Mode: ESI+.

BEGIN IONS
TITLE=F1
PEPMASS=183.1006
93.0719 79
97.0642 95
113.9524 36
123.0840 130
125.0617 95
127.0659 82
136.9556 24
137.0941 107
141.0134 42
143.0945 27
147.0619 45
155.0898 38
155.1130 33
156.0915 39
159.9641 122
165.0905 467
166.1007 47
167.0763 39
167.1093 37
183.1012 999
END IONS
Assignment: Ion C10H15O3+, likely [M+H]+ of C10H14O3; structure open. It comes off at 1.9 min.

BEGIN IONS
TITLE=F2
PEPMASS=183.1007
95.0872 68 C7H11+ (loss of C3H4O3)
97.9482 65
99.0354 43
119.0662 55
123.0731 83
125.0613 135 C7H9O2+ (loss of C3H6O)
127.0767 106 C7H11O2+ (loss of C3H4O)
141.0922 59 C8H13O2+ (loss of C2H2O)
143.8850 17
159.9687 56
165.0451 55
165.0627 75
165.0896 219 C10H13O2+ (loss of H2O)
167.0321 44
183.1020 999 C10H15O3+ precursor
END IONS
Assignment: Ion C10H15O3+, likely [M+H]+ of C10H14O3; structure open. It comes off at 1.9 min.
Candidates for C10H14O3 [M+H]+, with the chance of each: 10% 5-[(4S)-2,2-dimethyl-1,3-dioxolan-4-yl]penta-2,4-dienal, CC1(C)OCC(C=CC=CC=O)O1; 7% 2-(2-oxopropyl)-3-propan-2-yl-2H-furan-5-one, CC(=O)CC1OC(=O)C=C1C(C)C; 6% 2-(2-methyl-4-oxopentan-2-yl)-2H-furan-5-one, CC(=O)CC(C)(C)C1C=CC(=O)O1; 5% UNII-14V1A0283O, CC(=O)CCC1=CC(=O)OC1(C)C; 72% not listed

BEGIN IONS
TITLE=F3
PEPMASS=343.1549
105.0159 38
105.0350 163 C7H5O+ benzoyl
106.0398 34
118.0976 38
139.0433 22
141.0478 36
146.0798 36
149.0529 23
151.0420 29
163.0484 109
163.0770 999 C10H11O2+ (piece *CC(C)OC(=O)c1ccccc1)
164.0783 83
181.0478 29
183.1020 38
225.0845 30
265.0536 32
267.1405 34
341.1219 48
341.1920 25
END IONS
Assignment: [M+H]+ of C20H22O5, probably Di(propylene glycol) dibenzoate, CC(COCC(C)OC(=O)c1ccccc1)OC(=O)c1ccccc1. This scan alone may not settle the call. It comes off at 2.0 min.
Candidates for C20H22O5 [M+H]+, with the chance of each: 72% Di(propylene glycol) dibenzoate, CC(COCC(C)OC(=O)c1ccccc1)OC(=O)c1ccccc1; 12% 2-(2-benzoyloxypropoxy)propyl benzoate, CC(COC(=O)c1ccccc1)OCC(C)OC(=O)c1ccccc1; 3% 2-(1-benzoyloxypropan-2-yloxy)propyl benzoate, CC(COC(=O)c1ccccc1)OC(C)COC(=O)c1ccccc1; 13% not listed

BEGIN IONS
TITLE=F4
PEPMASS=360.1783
105.0288 77
163.0519 429
163.0772 999 C10H11O2+ (loss of C10H15NO3)
164.0711 118 C9H10NO2+ (loss of C11H16O3)
191.0724 53
197.0714 58
211.0672 42
217.0387 27
217.1066 40 C10H17O5+ (loss of C10H9N)
221.0737 50
227.0706 42 C14H11O3+ (loss of C6H15NO2)
311.0127 38
317.0405 56
331.1612 45
340.1609 58
340.2361 33
341.2106 26
357.1656 40
END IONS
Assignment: Tentative composition C20H26NO5+. This scan alone may not settle the call. It comes off at 1.8 min.
Candidates for C20H22O5 [M+NH4]+, with the chance of each: 24% Di(propylene glycol) dibenzoate, CC(COCC(C)OC(=O)c1ccccc1)OC(=O)c1ccccc1; 76% not listed

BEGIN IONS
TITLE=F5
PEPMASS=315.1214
105.0339 110 C7H5O+ benzoyl
106.0395 41
144.0585 21
149.0598 999 C9H9O2+ (piece *CCOC(=O)c1ccccc1)
150.0618 104
175.1014 38
179.0896 23
225.0032 26
263.1252 35
263.1510 37
281.1592 39
END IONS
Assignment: [M+H]+ of C18H18O5, probably Diethylene glycol dibenzoate, O=C(OCCOCCOC(=O)c1ccccc1)c1ccccc1. It comes off at 1.9 min.
Candidates for C18H18O5 [M+H]+, with the chance of each: 83% Diethylene glycol dibenzoate, O=C(OCCOCCOC(=O)c1ccccc1)c1ccccc1; 17% not listed

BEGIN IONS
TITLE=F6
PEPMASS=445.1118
143.1039 138
149.0586 75
226.0736 131
229.0771 55
232.9617 66
233.0440 219
233.0786 861
234.0789 300
235.0407 91
235.0823 61
236.1245 75
247.0800 70
255.0727 83 C8H15O9+ (loss of C12H7NaO)
259.0126 55
261.1086 68 C13H18NaO4+ (loss of C7H4O6)
263.0977 118
269.1456 118
275.0485 53
286.0696 56
289.1201 66 C18H18NaO2+ (loss of C2H4O8)
290.0151 110
294.9760 58
311.0622 61
352.0866 61
425.1692 63
443.0893 126
443.3506 61
445.1136 999 C20H22NaO10+ precursor
END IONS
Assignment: [M+Na]+ of C20H22O10; a weak lead is Oc1ccc(C2Oc3cc(OC4OCC(O)C(O)C4O)cc(O)c3CC2O)cc1O or something close to it. Another ion of the same compound would help confirm this. It comes off at 2.0 min.

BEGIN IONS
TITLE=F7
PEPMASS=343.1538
75.9324 27
100.0722 27
105.0051 30
105.0328 157 C7H5O+
106.0409 26
141.0569 35
142.0488 27
143.0616 26
163.0758 999 C10H11O2+ (loss of C10H12O3)
164.0804 115
169.0548 25
171.0937 43
173.0479 47
174.9952 28
179.0251 39
181.0491 57 C9H9O4+ (loss of C11H14O)
181.0686 31
184.0422 28
223.0630 25
225.0687 37
271.0114 25
274.1103 26
298.1030 43
305.0704 30
319.0506 31
331.2261 28
341.1599 31
341.2764 34
END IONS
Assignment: Likely Di(propylene glycol) dibenzoate, CC(COCC(C)OC(=O)c1ccccc1)OC(=O)c1ccccc1 or a close isomer (C20H22O5, [M+H]+). This scan alone may not settle the call. It comes off at 2.0 min.
Candidates for C20H22O5 [M+H]+, with the chance of each: 35% Di(propylene glycol) dibenzoate, CC(COCC(C)OC(=O)c1ccccc1)OC(=O)c1ccccc1; 3% 2-(2-benzoyloxypropoxy)propyl benzoate, CC(COC(=O)c1ccccc1)OCC(C)OC(=O)c1ccccc1; 62% not listed

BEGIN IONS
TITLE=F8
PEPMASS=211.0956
105.0128 48
105.0349 232 C7H5O+ benzoyl
131.0833 51
149.0589 999 C9H9O2+ (piece *CCOC(=O)c1ccccc1)
150.0337 108
150.0596 224
151.1113 85
169.0546 69
169.0872 204 C9H13O3+ (loss of C2H2O)
194.1130 75
195.0702 75
195.0965 47
END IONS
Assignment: [M+H]+ of C11H14O4, probably 2-(2-Hydroxyethoxy)ethyl benzoate, O=C(OCCOCCO)c1ccccc1. Class: Benzene and substituted derivatives. This scan alone may not settle the call. It comes off at 1.8 min.
Candidates for C11H14O4 [M+H]+, with the chance of each: 71% 2-(2-Hydroxyethoxy)ethyl benzoate, O=C(OCCOCCO)c1ccccc1; 29% not listed

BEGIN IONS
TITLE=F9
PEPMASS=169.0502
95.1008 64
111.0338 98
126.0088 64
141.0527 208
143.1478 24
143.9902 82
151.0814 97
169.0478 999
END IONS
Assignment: The ion is C8H9O4+. This scan alone may not settle the call. It comes off at 2.0 min.

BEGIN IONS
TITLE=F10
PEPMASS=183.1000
95.0804 15
95.9109 9
97.1004 30 C7H13+ (loss of C3H2O3)
99.0437 22 C5H7O2+ (loss of C5H8O)
101.0593 22 C5H9O2+ (loss of C5H6O)
102.0451 22
107.0865 27 C8H11+ (loss of C2H4O3)
110.0659 18
113.0531 17
119.0886 24
123.0814 105 C8H11O+ (loss of C2H4O2)
123.1192 15
125.0611 140 C7H9O2+ (loss of C3H6O)
126.0581 23
137.0444 24
155.1039 15
158.9653 25
159.9615 34
161.9752 16
165.0917 285 C10H13O2+ (loss of H2O)
166.0931 72
167.0925 23
183.0998 999 C10H15O3+ precursor
END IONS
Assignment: Ion C10H15O3+, likely [M+H]+ of C10H14O3; structure open. This scan alone may not settle the call. It comes off at 1.9 min.

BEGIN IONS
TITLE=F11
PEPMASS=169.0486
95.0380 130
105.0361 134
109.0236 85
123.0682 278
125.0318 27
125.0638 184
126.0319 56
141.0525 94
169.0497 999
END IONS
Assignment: Tentative composition C8H9O4+. This scan alone may not settle the call. It comes off at 1.9 min.

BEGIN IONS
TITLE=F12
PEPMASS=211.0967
105.0125 93
105.0341 272 C7H5O+ benzoyl
107.0836 60
123.0923 88
149.0603 999 C9H9O2+ (piece *CCOC(=O)c1ccccc1)
150.0556 83
151.1090 80
172.0421 82
177.0965 68
192.0913 82
195.0980 85
196.0708 65
211.0960 212 C11H15O4+ precursor
END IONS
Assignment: [M+H]+ of C11H14O4, probably 2-(2-Hydroxyethoxy)ethyl benzoate, O=C(OCCOCCO)c1ccccc1. It comes off at 1.8 min.
Candidates for C11H14O4 [M+H]+, with the chance of each: 70% 2-(2-Hydroxyethoxy)ethyl benzoate, O=C(OCCOCCO)c1ccccc1; 30% not listed

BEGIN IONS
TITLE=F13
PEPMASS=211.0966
104.9940 81
105.0326 207 C7H5O+ benzoyl
106.0411 99
149.0612 999 C9H9O2+ (piece *CCOC(=O)c1ccccc1)
150.0279 104
150.0645 95
169.0682 24
177.1298 122
184.9672 49
193.1035 91
195.1013 116
209.0499 77
211.0997 197
END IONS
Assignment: [M+H]+ of C11H14O4, probably 2-(2-Hydroxyethoxy)ethyl benzoate, O=C(OCCOCCO)c1ccccc1. Class: Benzene and substituted derivatives. This scan alone may not settle the call. It comes off at 1.8 min.
Candidates for C11H14O4 [M+H]+, with the chance of each: 71% 2-(2-Hydroxyethoxy)ethyl benzoate, O=C(OCCOCCO)c1ccccc1; 29% not listed

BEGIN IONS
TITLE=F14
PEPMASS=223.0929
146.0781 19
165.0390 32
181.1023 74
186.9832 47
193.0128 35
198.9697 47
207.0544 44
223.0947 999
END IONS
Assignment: Tentative composition C10H16NaO4+. This scan alone may not settle the call. It comes off at 1.9 min.

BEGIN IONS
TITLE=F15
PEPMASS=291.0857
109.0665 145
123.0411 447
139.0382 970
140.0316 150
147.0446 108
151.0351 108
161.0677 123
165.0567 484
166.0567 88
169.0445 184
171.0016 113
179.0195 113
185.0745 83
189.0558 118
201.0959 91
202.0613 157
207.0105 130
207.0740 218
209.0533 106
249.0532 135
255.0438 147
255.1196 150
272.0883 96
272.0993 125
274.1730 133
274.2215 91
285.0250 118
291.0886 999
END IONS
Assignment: Ion C15H15O6+, likely [M+H]+ of C15H14O6; structure open. It comes off at 2.0 min.

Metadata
Sample origin: Homo sapiens
Instrument: maXis
This injection: clinical group: deceased; extract: 80% methanol; material: skin swab; treatment: decomposition of donor body outdoors; method: reverse phase C18, positive ESI, maXis II
Project: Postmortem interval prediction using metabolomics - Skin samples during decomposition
